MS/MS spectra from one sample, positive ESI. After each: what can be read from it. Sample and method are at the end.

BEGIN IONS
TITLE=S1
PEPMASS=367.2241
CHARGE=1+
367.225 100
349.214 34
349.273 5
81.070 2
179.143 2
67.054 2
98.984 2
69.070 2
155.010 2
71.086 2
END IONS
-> Tentative composition C22H32NaO3+. (p = 0.57). Retention 6.5 min.
Fragment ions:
  367.225 = precursor
  349.214 = C22H30NaO2+ (loss of H2O)
  179.143 = C12H19O+ (loss of C10H13NaO2)
  81.070 = C6H9+
  71.086 = C5H11+
  69.070 = C5H9+
  67.054 = C5H7+
Chance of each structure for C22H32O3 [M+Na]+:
  C=C(C)C1CC(C)(O)C(C)=CC1c1c(O)cc(CCCCC)cc1O 0.07
  C=C(CCC=C(C)C)C1CCC(C)(O)CC1c1c(C)cc(O)cc1O 0.03
  not listed 0.90

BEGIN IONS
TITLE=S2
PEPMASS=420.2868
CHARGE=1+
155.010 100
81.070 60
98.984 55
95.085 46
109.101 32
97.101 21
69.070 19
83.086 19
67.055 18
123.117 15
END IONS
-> Low-mass fragments fit 123.117 C9H15+, 109.101 C8H13+, 97.101 C7H13+, 95.085 C7H11+, 83.086 C6H11+, 81.070 C6H9+, 69.070 C5H9+, 67.055 C5H7+. Candidate ion formulas, none certain: C21H43NO5P+ 0.21. Retention 6.5 min.

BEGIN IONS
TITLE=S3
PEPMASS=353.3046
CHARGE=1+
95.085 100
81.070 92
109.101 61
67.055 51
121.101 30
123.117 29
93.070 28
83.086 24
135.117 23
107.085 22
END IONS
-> Probably MG 19:1, C22H42O4, as [M+H-H2O]+. (p = 0.83). Retention 6.5 min.
Fragment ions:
  135.117 = C10H15+
  123.117 = C9H15+
  109.101 = C8H13+
  107.085 = C8H11+
  95.085 = C7H11+
  93.070 = C7H9+
  83.086 = C6H11+
  81.070 = C6H9+
  67.055 = C5H7+

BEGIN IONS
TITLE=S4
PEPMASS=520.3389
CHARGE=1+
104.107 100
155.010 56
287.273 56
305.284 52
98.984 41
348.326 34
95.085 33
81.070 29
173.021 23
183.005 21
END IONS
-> A weak lead: LPE 21:2, C26H50NO7P, [M+H]+. (p = 0.64). Retention 6.5 min.
Fragment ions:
  348.326 = C23H42NO+ (loss of C3H9O6P)
  305.284 = C21H37O+
  287.273 = C21H35+
  183.005 = C4H8O6P+
  173.021 = C3H10O6P+
  155.010 = C3H8O5P+
  104.107 = C5H14NO+
  98.984 = H4O4P+
  95.085 = C7H11+
  81.070 = C6H9+

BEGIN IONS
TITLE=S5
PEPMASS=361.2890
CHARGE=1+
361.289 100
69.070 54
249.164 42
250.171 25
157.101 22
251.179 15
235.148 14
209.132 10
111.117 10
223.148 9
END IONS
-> Tentative composition C27H37+. (p = 0.78). Retention 6.6 min.
Fragment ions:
  361.289 = precursor
  251.179 = C19H23+ (loss of C8H14)
  250.171 = C19H22+•
  249.164 = C19H21+ (loss of C8H16)
  235.148 = C18H19+ (loss of C9H18)
  223.148 = C17H19+ (loss of C10H18)
  209.132 = C16H17+ (loss of C11H20)
  157.101 = C12H13+
  111.117 = C8H15+
  69.070 = C5H9+

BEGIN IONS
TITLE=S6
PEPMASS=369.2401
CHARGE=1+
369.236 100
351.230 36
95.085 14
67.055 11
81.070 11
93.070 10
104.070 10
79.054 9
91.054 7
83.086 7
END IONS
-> Losses from the precursor: H2O to 351.230. Low-mass fragments fit 104.070 C4H10NO2+, 95.085 C7H11+, 93.070 C7H9+, 91.054 C7H7+, 83.086 C6H11+, 81.070 C6H9+, 79.054 C6H7+, 67.055 C5H7+. Often a marker: 91.054 (benzyl or tropylium); isomers are possible. Retention 6.6 min.

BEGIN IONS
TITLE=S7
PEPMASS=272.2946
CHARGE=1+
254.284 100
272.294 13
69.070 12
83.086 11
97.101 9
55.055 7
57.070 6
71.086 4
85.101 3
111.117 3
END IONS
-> A weak lead: SPB 17:0;O, C17H37NO, [M+H]+. (p = 0.80). Retention 6.6 min.
Fragment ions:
  272.294 = precursor
  254.284 = C17H36N+ (loss of H2O)
  97.101 = C7H13+ (loss of C10H25NO)
  83.086 = C6H11+ (loss of C11H27NO)
  69.070 = C5H9+
  57.070 = C4H9+
  55.055 = C4H7+

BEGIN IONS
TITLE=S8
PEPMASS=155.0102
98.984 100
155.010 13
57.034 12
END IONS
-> Ion formula C3H8O5P+; adduct and structure open. (p = 1.00). Retention 6.6 min.
Fragment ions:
  155.010 = precursor
  98.984 = H4O4P+ (loss of C3H4O)
  57.034 = C3H5O+ (loss of H3PO4)
Chance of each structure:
  Glycerol 3-phosphate, O=P(O)(O)OCC(O)CO as [M+H-H2O]+ 0.30
  glycerol 1,2-cyclic phosphate, O=P1(O)OCC(CO)O1 as [M+H]+ 0.04
  not listed 0.66

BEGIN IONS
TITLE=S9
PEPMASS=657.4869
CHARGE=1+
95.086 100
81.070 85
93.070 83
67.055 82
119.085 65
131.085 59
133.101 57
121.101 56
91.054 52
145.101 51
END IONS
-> Tentative composition C44H65O4+. (p = 0.82). Retention 6.7 min.
Fragment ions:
  145.101 = C11H13+
  133.101 = C10H13+
  131.085 = C10H11+
  119.085 = C9H11+
  95.086 = C7H11+
  93.070 = C7H9+
  91.054 = C7H7+
  81.070 = C6H9+
  67.055 = C5H7+

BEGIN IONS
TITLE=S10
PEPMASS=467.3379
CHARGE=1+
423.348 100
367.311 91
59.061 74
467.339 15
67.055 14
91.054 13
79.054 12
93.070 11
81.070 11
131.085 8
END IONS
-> Losses from the precursor: CO2 to 423.348. Low-mass fragments fit 131.085 C10H11+, 93.070 C7H9+, 91.054 C7H7+, 81.070 C6H9+, 79.054 C6H7+, 67.055 C5H7+, 59.061 C2H7N2+. Candidate ion formulas, none certain: C28H43N4O2+ 0.48. Retention 6.7 min.

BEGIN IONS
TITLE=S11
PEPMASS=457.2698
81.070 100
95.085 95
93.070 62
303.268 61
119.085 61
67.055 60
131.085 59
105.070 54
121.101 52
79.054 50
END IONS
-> Low-mass fragments fit 131.085 C10H11+, 119.085 C9H11+, 105.070 C8H9+, 95.085 C7H11+, 93.070 C7H9+, 81.070 C6H9+, 79.054 C6H7+, 67.055 C5H7+. Candidate ion formulas, none certain: C26H37N2O5+ 0.42; C24H42O6P+ 0.16. Retention 6.7 min.

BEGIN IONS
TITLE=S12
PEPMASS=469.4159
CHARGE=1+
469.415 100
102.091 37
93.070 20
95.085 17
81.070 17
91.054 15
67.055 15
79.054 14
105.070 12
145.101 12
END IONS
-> Low-mass fragments fit 145.101 C11H13+, 105.070 C8H9+, 102.091 C5H12NO+, 95.085 C7H11+, 93.070 C7H9+, 91.054 C7H7+, 81.070 C6H9+, 79.054 C6H7+, 67.055 C5H7+. Often a marker: 91.054 (benzyl or tropylium); isomers are possible. Candidate ion formulas, none certain: C31H53N2O+ 0.23. Retention 6.7 min.

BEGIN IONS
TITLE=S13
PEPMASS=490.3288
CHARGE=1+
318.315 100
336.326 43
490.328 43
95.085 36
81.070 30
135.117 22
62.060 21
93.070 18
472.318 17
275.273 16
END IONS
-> C25H49NO6P+; most likely C25H48NO6P as [M+H]+. No structure assigned. Likely class: Glycerophospholipids. (p = 0.90). Retention 6.7 min.
Fragment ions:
  490.328 = precursor
  472.318 = C25H47NO5P+ (loss of H2O)
  336.326 = C22H42NO+ (loss of C3H7O5P)
  318.315 = C22H40N+ (loss of C3H9O6P)
  275.273 = C20H35+
  135.117 = C10H15+
  95.085 = C7H11+
  93.070 = C7H9+
  81.070 = C6H9+
  62.060 = C2H8NO+
Chance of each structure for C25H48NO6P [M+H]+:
  CCCCCC=CCC=CCC=CCCCCCCCNCCOP(=O)(O)OCC(O)CO (in silico) 0.06
  not listed 0.94

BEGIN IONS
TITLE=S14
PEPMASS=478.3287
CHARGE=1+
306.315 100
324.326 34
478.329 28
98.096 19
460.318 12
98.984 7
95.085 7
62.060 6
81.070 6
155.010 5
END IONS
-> Probably LPE O-19:2, C24H48NO6P, as [M+H]+. (p = 0.89). Retention 6.7 min.
Fragment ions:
  478.329 = precursor
  460.318 = C24H47NO5P+ (loss of H2O)
  324.326 = C21H42NO+ (loss of C3H7O5P)
  306.315 = C21H40N+ (loss of C3H9O6P)
  155.010 = C3H8O5P+
  98.984 = H4O4P+
  98.096 = C6H12N+
  95.085 = C7H11+
  81.070 = C6H9+
  62.060 = C2H8NO+

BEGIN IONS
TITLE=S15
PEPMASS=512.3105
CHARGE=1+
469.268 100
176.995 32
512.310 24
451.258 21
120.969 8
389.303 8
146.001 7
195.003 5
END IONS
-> Tentatively CCCCCCCCC=CCCCCCCCCC#COCC(O)COP(=O)(O)OCCN or a related isomer (C25H48NO6P, [M+Na]+). Likely class: Glycerophospholipids. (p = 0.53). Retention 6.7 min.
Fragment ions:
  512.310 = precursor
  469.268 = C23H43NaO6P+ (loss of C2H5N)
  451.258 = C23H41NaO5P+ (loss of C2H7NO)
  389.303 = C23H42NaO3+ (loss of C2H6NO3P)
  195.003 = C3H9NaO6P+
  146.001 = C4H5NO3P+
  120.969 = C2H2O4P+
Chance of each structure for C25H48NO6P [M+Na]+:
  CCCCCCCCC=CCCCCCCCCC#COCC(O)COP(=O)(O)OCCN 0.53
  not listed 0.47

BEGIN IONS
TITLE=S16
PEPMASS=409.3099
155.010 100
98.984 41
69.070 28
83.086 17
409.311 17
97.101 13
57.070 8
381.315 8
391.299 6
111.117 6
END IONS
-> Tentative composition C28H41O2+. A better scan would help confirm this. Some main peaks are unassigned, so the spectrum may be mixed. Retention 6.8 min.

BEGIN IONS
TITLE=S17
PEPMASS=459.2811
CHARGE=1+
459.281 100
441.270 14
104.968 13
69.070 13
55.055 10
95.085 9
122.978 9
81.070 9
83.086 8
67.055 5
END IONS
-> Losses from the precursor: H2O to 441.270. Low-mass fragments fit 95.085 C7H11+, 83.086 C6H11+, 81.070 C6H9+, 69.070 C5H9+, 67.055 C5H7+. Retention 6.8 min.

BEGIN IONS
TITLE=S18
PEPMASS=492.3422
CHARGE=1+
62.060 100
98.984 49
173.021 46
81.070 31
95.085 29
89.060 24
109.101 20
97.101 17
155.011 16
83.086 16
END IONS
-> Low-mass fragments fit 109.101 C8H13+, 97.101 C7H13+, 95.085 C7H11+, 89.060 C4H9O2+, 83.086 C6H11+, 81.070 C6H9+, 62.060 C2H8NO+. Often a marker: 89.060 (polyethylene glycol unit); isomers are possible. Retention 6.8 min.

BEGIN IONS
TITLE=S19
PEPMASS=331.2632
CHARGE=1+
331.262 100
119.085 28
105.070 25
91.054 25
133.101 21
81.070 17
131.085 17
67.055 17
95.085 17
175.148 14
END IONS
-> C22H35O2+; most likely C22H34O2 as [M+H]+. No structure assigned. Likely class: Fatty Acyls. (p = 0.81). Retention 6.9 min.
Fragment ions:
  331.262 = precursor
  175.148 = C13H19+ (loss of C9H16O2)
  133.101 = C10H13+ (loss of C12H22O2)
  131.085 = C10H11+
  119.085 = C9H11+
  105.070 = C8H9+
  95.085 = C7H11+
  91.054 = C7H7+
  81.070 = C6H9+
  67.055 = C5H7+

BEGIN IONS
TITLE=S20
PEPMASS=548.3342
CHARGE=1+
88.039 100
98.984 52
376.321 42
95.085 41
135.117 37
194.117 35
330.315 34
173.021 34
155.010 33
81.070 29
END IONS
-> Tentative composition C27H51NO8P+. Another ion of the same compound would help confirm this. (p = 0.75). Retention 6.9 min.
Fragment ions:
  376.321 = C24H42NO2+ (loss of C3H9O6P)
  330.315 = C23H40N+
  194.117 = C11H16NO2+
  173.021 = C3H10O6P+
  155.010 = C3H8O5P+
  135.117 = C10H15+
  98.984 = H4O4P+
  95.085 = C7H11+
  88.039 = C3H6NO2+
  81.070 = C6H9+

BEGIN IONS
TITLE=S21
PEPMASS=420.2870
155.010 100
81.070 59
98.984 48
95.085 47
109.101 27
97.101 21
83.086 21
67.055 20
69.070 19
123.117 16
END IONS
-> Tentative composition C21H43NO5P+. Another ion of the same compound would help confirm this. (p = 0.71). Retention 6.9 min.
Fragment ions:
  155.010 = C3H8O5P+
  123.117 = C9H15+
  109.101 = C8H13+
  98.984 = H4O4P+
  97.101 = C7H13+
  95.085 = C7H11+
  83.086 = C6H11+
  81.070 = C6H9+
  69.070 = C5H9+
  67.055 = C5H7+

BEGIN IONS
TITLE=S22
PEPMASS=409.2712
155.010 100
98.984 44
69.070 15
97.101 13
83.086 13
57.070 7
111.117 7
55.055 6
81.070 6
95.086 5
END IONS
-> C20H42O6P+; most likely C20H41O6P as [M+H]+. No structure assigned. (p = 0.85). Retention 6.9 min.
Fragment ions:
  155.010 = C3H8O5P+
  111.117 = C8H15+
  98.984 = H4O4P+
  97.101 = C7H13+
  95.086 = C7H11+
  83.086 = C6H11+
  81.070 = C6H9+
  69.070 = C5H9+
  57.070 = C4H9+
  55.055 = C4H7+

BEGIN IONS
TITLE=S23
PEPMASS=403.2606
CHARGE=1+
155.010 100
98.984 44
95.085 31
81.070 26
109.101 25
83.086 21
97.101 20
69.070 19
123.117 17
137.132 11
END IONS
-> Tentative composition C23H40KO3+. Another ion of the same compound would help confirm this. (p = 0.75). Retention 6.9 min.
Fragment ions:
  155.010 = C5H8KO3+
  137.132 = C10H17+
  123.117 = C9H15+
  109.101 = C8H13+
  98.984 = C2H4KO2+
  97.101 = C7H13+
  95.085 = C7H11+
  83.086 = C6H11+
  81.070 = C6H9+
  69.070 = C5H9+

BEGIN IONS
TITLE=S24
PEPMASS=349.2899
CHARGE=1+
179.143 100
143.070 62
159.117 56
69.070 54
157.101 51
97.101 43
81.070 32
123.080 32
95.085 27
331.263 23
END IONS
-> Low-mass fragments fit 159.117 C12H15+, 157.101 C12H13+, 143.070 C7H11O3+, 123.080 C8H11O+, 97.101 C7H13+, 95.085 C7H11+, 81.070 C6H9+, 69.070 C5H9+. Retention 6.9 min.

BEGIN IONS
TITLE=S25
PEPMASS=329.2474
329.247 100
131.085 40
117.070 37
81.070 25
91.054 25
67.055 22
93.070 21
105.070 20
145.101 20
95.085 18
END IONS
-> Probably FA 22:5;O, C22H34O3, as [M+H-H2O]+. (p = 0.82). Retention 7.0 min.
Fragment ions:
  329.247 = precursor
  145.101 = C11H13+ (loss of C11H20O2)
  131.085 = C10H11+ (loss of C12H22O2)
  117.070 = C9H9+
  105.070 = C8H9+
  95.085 = C7H11+
  93.070 = C7H9+
  91.054 = C7H7+
  81.070 = C6H9+
  67.055 = C5H7+

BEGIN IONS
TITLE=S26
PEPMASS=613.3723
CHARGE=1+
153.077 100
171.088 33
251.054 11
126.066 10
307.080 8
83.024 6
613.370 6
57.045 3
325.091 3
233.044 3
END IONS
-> Candidate ion formulas, none certain: C30H54N4O7P+ 0.84. Top candidate: [M+H]+ of C30H53N4O7P. Under C30H54N4O7P+: fragment formulas: 171.088 C6H11N4O2+, 153.077 C6H9N4O+, 126.066 C5H8N3O+, 83.024 C3H3N2O+. Retention 7.0 min.

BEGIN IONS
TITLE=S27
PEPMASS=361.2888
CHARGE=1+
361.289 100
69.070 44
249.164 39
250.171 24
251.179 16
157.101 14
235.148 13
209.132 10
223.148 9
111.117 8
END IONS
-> Tentative composition C27H37+. (p = 0.78). Retention 7.0 min.
Fragment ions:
  361.289 = precursor
  251.179 = C19H23+ (loss of C8H14)
  250.171 = C19H22+•
  249.164 = C19H21+ (loss of C8H16)
  235.148 = C18H19+ (loss of C9H18)
  223.148 = C17H19+ (loss of C10H18)
  209.132 = C16H17+ (loss of C11H20)
  157.101 = C12H13+
  111.117 = C8H15+
  69.070 = C5H9+

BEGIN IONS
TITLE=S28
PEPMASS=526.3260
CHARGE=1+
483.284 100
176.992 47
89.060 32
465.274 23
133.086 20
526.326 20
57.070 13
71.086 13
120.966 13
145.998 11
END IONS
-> Low-mass fragments fit 133.086 C6H13O3+, 89.060 C4H9O2+, 71.086 C5H11+. Often a marker: 133.086 (polyethylene glycol unit), 89.060 (polyethylene glycol unit); isomers are possible. Retention 7.0 min.

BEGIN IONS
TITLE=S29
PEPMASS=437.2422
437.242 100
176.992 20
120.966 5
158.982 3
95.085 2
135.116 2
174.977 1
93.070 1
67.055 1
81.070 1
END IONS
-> Low-mass fragments fit 135.116 C10H15+, 95.085 C7H11+, 93.070 C7H9+, 81.070 C6H9+, 67.055 C5H7+. Retention 7.0 min.

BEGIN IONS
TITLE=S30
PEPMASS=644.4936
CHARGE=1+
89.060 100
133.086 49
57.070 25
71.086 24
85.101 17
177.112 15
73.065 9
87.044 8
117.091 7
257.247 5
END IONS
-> Tentatively CCCCCCCCCCCCOCCOCCOCCOCCOCCOCCOCCOCCOCCOCCO or a related isomer (C32H66O11, [M+NH4]+). Likely class: Organooxygen compounds. (p = 0.54). Retention 7.1 min.
Fragment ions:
  257.247 = C16H33O2+
  177.112 = C8H17O4+
  133.086 = C6H13O3+
  117.091 = C6H13O2+
  89.060 = C4H9O2+
  87.044 = C4H7O2+
  85.101 = C6H13+
  73.065 = C4H9O+
  71.086 = C5H11+
  57.070 = C4H9+
Chance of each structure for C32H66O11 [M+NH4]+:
  CCCCCCCCCCCCOCCOCCOCCOCCOCCOCCOCCOCCOCCOCCO 0.54
  not listed 0.46

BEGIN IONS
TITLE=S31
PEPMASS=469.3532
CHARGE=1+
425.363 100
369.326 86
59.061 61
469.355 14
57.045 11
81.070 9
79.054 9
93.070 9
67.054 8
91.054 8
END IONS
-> Losses from the precursor: CO2 to 425.363. Low-mass fragments fit 93.070 C7H9+, 91.054 C7H7+, 81.070 C6H9+, 79.054 C6H7+, 67.054 C5H7+, 59.061 C2H7N2+, 57.045 C2H5N2+. Candidate ion formulas, none certain: C28H45N4O2+ 0.36. Retention 7.1 min.

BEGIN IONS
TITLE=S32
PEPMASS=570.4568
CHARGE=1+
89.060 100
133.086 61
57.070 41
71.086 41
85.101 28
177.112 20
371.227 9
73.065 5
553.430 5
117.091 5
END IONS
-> Tentatively CCCCCCCCCCCCCOCCOCCOCCOCCOCCOCCOCCOCCO or a related isomer (C29H60O9, [M+NH4]+). Likely class: Organooxygen compounds. (p = 0.52). Retention 7.1 min.
Fragment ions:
  553.430 = C29H61O9+ (loss of NH3)
  371.227 = C16H35O9+ (loss of C13H29N)
  177.112 = C8H17O4+
  133.086 = C6H13O3+
  117.091 = C6H13O2+
  89.060 = C4H9O2+
  85.101 = C6H13+
  73.065 = C4H9O+
  71.086 = C5H11+
  57.070 = C4H9+
Chance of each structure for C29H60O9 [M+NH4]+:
  CCCCCCCCCCCCCOCCOCCOCCOCCOCCOCCOCCOCCO 0.41
  CC(C)CCCCCCCCCCOCCOCCOCCOCCOCCOCCOCCOCCO 0.10
  not listed 0.49

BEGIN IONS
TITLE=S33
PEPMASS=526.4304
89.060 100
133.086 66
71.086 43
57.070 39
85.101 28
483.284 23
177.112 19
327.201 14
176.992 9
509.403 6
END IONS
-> Tentatively CCCCCCCCCCCCCOCCOCCOCCOCCOCCOCCOCCO or a related isomer (C27H56O8, [M+NH4]+). Likely class: Organooxygen compounds. (p = 0.68). Retention 7.1 min.
Fragment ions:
  509.403 = C27H57O8+ (loss of NH3)
  327.201 = C14H31O8+ (loss of C13H29N)
  85.101 = C6H13+
  71.086 = C5H11+
  57.070 = C4H9+
Chance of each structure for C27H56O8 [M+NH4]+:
  CCCCCCCCCCCCCOCCOCCOCCOCCOCCOCCOCCO 0.68
  CC(C)CCCCCCCCCCOCCOCCOCCOCCOCCOCCOCCO 0.04
  not listed 0.28

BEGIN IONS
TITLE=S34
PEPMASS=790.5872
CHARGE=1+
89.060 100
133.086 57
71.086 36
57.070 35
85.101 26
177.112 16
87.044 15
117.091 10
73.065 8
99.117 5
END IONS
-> C39H84NO14+; most likely C39H80O14 as [M+NH4]+. No structure assigned. Likely class: Organooxygen compounds. (p = 0.90). Retention 7.1 min.
Fragment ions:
  177.112 = C8H17O4+
  133.086 = C6H13O3+
  117.091 = C6H13O2+
  99.117 = C7H15+
  89.060 = C4H9O2+
  87.044 = C4H7O2+
  85.101 = C6H13+
  73.065 = C4H9O+
  71.086 = C5H11+
  57.070 = C4H9+
Chance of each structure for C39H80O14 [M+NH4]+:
  CCCCCCCCCCCCCOCCOCCOCCOCCOCCOCCOCCOCCOCCOCCOCCOCCOCCO 0.26
  CC(C)CCCCCCCCCCOCCOCCOCCOCCOCCOCCOCCOCCOCCOCCOCCOCCOCCO 0.05
  not listed 0.69

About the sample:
Source given for the study: environmental samples
Instrument: Q Exactive
Method: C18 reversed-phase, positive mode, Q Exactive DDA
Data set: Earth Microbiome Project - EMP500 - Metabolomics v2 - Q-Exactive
